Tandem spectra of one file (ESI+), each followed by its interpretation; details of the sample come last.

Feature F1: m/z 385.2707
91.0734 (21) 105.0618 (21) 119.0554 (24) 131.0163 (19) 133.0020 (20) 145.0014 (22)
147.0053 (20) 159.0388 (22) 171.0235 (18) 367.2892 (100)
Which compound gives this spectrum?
The ion is C25H37O3+. This scan alone may not settle the call. Much of the strong signal is not assigned to this ion. Observed at 32.1 min.

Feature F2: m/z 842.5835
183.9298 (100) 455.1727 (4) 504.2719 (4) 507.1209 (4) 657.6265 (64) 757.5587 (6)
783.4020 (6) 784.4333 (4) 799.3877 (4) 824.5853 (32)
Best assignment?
Tentative composition C46H85NO10P+. This scan alone may not settle the call. Much of the strong signal is not assigned to this ion. Observed at 32.1 min.

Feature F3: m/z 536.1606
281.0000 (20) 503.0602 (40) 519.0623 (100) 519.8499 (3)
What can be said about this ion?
Likely siloxane background ion. This scan alone may not settle the call. Observed at 32.0 min.

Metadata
Species: Mus musculus
Study design: Lipidomics of mouse lungs during normal postnatal development, comparing post-natal day 7, day 14 and adult animals. Lipid fractions from a modified Folch extraction were analysed by LC-MS/MS.
Material: lung
Method: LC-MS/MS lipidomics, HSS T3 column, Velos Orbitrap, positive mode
Strain: C57BL/6J
Data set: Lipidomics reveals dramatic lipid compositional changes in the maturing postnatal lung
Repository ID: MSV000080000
